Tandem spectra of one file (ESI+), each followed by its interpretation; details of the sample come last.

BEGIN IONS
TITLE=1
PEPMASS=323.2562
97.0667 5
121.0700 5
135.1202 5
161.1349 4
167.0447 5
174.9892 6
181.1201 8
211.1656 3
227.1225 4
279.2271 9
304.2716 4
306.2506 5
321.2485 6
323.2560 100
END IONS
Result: Tentative composition C20H35O3+. This scan alone may not settle the call. Elutes at 7.1 min.

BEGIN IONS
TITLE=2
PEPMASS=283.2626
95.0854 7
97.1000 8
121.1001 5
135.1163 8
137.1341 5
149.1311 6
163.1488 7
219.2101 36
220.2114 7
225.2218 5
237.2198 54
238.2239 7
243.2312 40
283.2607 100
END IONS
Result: C18H35O2+; most likely C18H34O2 as [M+H]+. No structure assigned. Class: Fatty Acyls. Estimated probability 0.84. Elutes at 7.2 min.
Fragment ions: 95.0854 C7H11+; 97.1000 C7H13+; 121.1001 C9H13+; 135.1163 C10H15+; 149.1311 C11H17+; 219.2101 C16H27+ (loss of C2H8O2); 225.2218 C15H29O+ (loss of C3H6O); 237.2198 C16H29O+ (loss of C2H6O); 243.2312 C15H31O2+ (loss of C3H4); 283.2607 C18H35O2+ (precursor)

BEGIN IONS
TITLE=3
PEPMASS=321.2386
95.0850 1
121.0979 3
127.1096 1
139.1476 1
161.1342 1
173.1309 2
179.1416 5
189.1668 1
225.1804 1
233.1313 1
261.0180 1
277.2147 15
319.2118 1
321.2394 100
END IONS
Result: Tentative composition C18H34NaO3+. Elutes at 7.3 min.

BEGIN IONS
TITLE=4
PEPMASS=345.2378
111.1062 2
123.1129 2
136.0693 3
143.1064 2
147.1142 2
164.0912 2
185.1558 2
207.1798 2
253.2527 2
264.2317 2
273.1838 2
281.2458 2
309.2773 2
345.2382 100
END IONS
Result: Tentative composition C20H34NaO3+. Another ion of the same compound would help confirm this. Elutes at 7.3 min.

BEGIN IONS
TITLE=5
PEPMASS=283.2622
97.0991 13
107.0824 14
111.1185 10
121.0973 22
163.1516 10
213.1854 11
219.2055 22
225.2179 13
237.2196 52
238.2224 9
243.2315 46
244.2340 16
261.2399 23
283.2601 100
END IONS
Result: Composition C18H35O2+; not identified further. This scan alone may not settle the call. Elutes at 7.2 min.

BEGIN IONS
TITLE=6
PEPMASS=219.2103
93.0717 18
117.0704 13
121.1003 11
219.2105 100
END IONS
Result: Tentative composition C16H27+. Elutes at 7.3 min.

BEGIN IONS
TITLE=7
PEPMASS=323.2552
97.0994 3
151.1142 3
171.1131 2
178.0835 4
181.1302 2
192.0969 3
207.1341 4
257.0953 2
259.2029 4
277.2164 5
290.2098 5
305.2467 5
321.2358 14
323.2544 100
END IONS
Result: Mass differences fit H2O to 305.2467. No confident formula. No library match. Elutes at 7.2 min.

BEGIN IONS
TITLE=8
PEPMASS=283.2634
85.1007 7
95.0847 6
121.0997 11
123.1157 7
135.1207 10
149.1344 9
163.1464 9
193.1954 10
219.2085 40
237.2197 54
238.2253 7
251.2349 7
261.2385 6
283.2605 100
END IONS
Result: Probably FA 16:1 ethyl ester, C18H34O2, as [M+H]+. Estimated probability 0.75. Elutes at 7.1 min.
Fragment ions: 85.1007 C6H13+; 95.0847 C7H11+; 121.0997 C9H13+; 123.1157 C9H15+; 193.1954 C14H25+ (loss of C4H10O2); 237.2197 C16H29O+ (loss of C2H6O); 251.2349 C17H31O+ (loss of CH4O); 283.2605 C18H35O2+ (precursor)

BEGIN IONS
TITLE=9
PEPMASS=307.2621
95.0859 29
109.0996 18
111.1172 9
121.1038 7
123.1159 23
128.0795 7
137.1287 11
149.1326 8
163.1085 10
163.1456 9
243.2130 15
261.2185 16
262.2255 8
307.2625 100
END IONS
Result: Probably FA 18:3 ethyl ester, C20H34O2, as [M+H]+. Elutes at 7.1 min.

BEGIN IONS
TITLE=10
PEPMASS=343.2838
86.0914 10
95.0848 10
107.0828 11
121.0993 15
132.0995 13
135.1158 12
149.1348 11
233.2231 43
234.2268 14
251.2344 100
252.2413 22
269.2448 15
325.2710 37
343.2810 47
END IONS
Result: A weak lead: MG 17:1, C20H38O4, [M+H]+. This scan alone may not settle the call. Estimated probability 0.69. Elutes at 7.0 min.
Fragment ions: 95.0848 C7H11+; 135.1158 C10H15+; 251.2344 C17H31O+ (loss of C3H8O3); 325.2710 C20H37O3+ (loss of H2O); 343.2810 C20H39O4+ (precursor)

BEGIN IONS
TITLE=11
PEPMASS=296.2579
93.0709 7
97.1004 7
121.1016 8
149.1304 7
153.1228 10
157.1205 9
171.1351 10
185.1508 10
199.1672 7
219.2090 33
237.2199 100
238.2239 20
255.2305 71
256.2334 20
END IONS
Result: Tentative composition C18H34NO2+. This scan alone may not settle the call. Estimated probability 0.88. Elutes at 7.2 min.
Fragment ions: 93.0709 C7H9+; 97.1004 C7H13+; 121.1016 C9H13+; 219.2090 C16H27+ (loss of C2H7NO2); 237.2199 C16H29O+ (loss of C2H5NO); 255.2305 C16H31O2+ (loss of C2H3N)

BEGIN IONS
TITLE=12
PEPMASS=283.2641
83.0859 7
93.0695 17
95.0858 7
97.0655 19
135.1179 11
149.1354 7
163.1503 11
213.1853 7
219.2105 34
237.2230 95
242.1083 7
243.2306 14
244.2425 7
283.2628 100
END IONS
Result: Composition C18H35O2+; not identified further. This scan alone may not settle the call. Elutes at 7.1 min.

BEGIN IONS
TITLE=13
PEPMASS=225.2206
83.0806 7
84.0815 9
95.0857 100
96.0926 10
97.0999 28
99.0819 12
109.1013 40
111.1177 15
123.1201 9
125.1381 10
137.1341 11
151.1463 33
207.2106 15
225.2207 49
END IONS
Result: Composition C15H29O+; not identified further. This scan alone may not settle the call. Estimated probability 0.98. Elutes at 7.3 min.
Fragment ions: 95.0857 C7H11+; 97.0999 C7H13+; 109.1013 C8H13+; 111.1177 C8H15+; 207.2106 C15H27+ (loss of H2O); 225.2207 C15H29O+ (precursor)

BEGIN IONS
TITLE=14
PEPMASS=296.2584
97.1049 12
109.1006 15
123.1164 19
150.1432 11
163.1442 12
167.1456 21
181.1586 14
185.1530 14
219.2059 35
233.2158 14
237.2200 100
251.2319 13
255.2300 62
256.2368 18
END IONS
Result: Tentative composition C18H34NO2+. Estimated probability 0.88. Elutes at 7.3 min.
Fragment ions: 109.1006 C8H13+; 123.1164 C9H15+; 181.1586 C12H21O+; 185.1530 C11H21O2+; 237.2200 C16H29O+ (loss of C2H5NO); 255.2300 C16H31O2+ (loss of C2H3N)

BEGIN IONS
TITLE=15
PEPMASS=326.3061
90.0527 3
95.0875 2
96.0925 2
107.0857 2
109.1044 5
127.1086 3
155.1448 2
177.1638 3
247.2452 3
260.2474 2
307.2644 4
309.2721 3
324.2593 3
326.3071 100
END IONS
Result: Tentative composition C20H40NO2+. Elutes at 7.0 min.

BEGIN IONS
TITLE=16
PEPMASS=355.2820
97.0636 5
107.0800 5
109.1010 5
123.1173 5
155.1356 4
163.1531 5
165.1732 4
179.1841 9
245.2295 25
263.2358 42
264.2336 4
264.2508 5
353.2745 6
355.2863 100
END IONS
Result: A weak lead: MG 18:2, C21H38O4, [M+H]+. Estimated probability 0.58. Elutes at 7.1 min.
Fragment ions: 97.0636 C6H9O+; 109.1010 C8H13+; 123.1173 C9H15+; 263.2358 C18H31O+ (loss of C3H8O3); 355.2863 C21H39O4+ (precursor)

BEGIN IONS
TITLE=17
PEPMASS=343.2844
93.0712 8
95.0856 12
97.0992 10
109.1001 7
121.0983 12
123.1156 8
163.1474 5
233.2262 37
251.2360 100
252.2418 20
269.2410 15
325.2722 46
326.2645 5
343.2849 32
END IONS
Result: C20H39O4+; most likely C20H38O4 as [M+H]+. No structure assigned. Class: Glycerolipids. Estimated probability 0.94. Elutes at 7.1 min.
Fragment ions: 95.0856 C7H11+; 109.1001 C8H13+; 123.1156 C9H15+; 163.1474 C12H19+; 233.2262 C17H29+; 251.2360 C17H31O+ (loss of C3H8O3); 325.2722 C20H37O3+ (loss of H2O); 343.2849 C20H39O4+ (precursor)

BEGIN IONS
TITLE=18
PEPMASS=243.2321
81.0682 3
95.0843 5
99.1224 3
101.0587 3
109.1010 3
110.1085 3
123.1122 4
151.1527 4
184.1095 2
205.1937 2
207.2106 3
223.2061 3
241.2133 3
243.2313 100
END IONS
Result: Tentative composition C15H31O2+. Elutes at 7.2 min.

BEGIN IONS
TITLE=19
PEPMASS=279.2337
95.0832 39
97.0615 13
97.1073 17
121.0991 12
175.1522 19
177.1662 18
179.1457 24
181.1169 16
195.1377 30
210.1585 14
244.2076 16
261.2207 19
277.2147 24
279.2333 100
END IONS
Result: Composition C18H31O2+; not identified further. This scan alone may not settle the call. Much of the strong signal is not assigned to this ion. Elutes at 7.1 min.

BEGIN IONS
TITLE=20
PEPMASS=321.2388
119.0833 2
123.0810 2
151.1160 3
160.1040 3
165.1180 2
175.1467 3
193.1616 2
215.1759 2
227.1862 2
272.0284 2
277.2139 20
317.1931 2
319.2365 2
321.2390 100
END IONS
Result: Tentative composition C18H34NaO3+. Estimated probability 0.69. Elutes at 7.3 min.
Possible structures for C18H34O3 [M+Na]+ (probability): FA 18:1+1O, CCCCCCCCC1OC1CCCCCCCC(=O)O, p=9%; none of these, p=91%
Fragment ions: 123.0810 C8H11O+; 321.2390 C18H34NaO3+ (precursor)

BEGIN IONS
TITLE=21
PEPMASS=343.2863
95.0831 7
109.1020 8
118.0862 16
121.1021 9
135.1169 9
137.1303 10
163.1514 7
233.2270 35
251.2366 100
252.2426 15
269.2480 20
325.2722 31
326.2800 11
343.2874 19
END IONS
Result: C20H39O4+; most likely C20H38O4 as [M+H]+. No structure assigned. Class: Glycerolipids. Estimated probability 0.94. Elutes at 7.1 min.
Fragment ions: 109.1020 C8H13+; 121.1021 C9H13+; 135.1169 C10H15+; 233.2270 C17H29+; 251.2366 C17H31O+ (loss of C3H8O3); 269.2480 C17H33O2+ (loss of C3H6O2); 325.2722 C20H37O3+ (loss of H2O)

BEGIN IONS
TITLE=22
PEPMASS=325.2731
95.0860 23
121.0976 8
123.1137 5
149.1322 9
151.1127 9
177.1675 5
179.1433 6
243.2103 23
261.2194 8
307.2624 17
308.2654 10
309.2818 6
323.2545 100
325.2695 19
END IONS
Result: C20H37O3+; most likely C20H36O3 as [M+H]+. No structure assigned. Elutes at 7.2 min.

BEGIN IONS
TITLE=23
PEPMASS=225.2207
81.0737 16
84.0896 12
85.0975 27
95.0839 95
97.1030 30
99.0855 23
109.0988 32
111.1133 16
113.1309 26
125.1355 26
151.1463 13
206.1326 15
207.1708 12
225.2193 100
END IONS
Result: Tentative composition C15H29O+. Much of the strong signal is not assigned to this ion. Elutes at 7.3 min.

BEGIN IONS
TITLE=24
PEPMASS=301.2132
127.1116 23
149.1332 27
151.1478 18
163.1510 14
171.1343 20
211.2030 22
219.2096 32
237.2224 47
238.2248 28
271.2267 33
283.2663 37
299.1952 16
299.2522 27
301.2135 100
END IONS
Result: Tentative composition C20H29O2+. This scan alone may not settle the call. Elutes at 7.3 min.

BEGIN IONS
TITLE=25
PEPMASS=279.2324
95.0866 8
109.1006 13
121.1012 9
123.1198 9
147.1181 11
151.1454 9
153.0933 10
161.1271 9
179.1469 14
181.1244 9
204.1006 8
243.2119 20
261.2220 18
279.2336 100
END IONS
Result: A weak lead: FA 18:3, C18H30O2, [M+H]+. Elutes at 7.0 min.

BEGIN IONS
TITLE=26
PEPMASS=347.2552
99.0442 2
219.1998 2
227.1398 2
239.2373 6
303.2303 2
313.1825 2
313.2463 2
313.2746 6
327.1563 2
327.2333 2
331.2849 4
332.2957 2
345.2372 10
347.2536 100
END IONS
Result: Composition C20H36NaO3+; not identified further. Another ion of the same compound would help confirm this. Elutes at 7.2 min.

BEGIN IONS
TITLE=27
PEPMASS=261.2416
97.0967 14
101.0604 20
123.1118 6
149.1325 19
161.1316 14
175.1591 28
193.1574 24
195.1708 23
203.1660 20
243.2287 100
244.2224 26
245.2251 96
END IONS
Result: Tentative composition C15H33O3+. This scan alone may not settle the call. Elutes at 7.3 min.

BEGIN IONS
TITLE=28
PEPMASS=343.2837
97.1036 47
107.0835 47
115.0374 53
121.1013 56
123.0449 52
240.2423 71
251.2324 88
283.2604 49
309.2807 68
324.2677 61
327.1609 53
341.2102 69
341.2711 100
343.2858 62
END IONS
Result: Tentative composition C20H39O4+. Much of the strong signal is not assigned to this ion. Elutes at 7.2 min.

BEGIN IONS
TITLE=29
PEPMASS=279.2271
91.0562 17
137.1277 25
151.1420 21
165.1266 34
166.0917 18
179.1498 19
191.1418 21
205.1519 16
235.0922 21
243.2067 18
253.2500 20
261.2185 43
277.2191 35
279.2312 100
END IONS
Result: Tentative composition C16H32NaO2+. This scan alone may not settle the call. Elutes at 7.1 min.

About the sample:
Organism: Homo sapiens
Mass spectrometer: maXis
Preparation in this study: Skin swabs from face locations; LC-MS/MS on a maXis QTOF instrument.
Time: day 14, 88 hours after use
Treatment: Colgate facial cleanser
Material: facial skin swab
Data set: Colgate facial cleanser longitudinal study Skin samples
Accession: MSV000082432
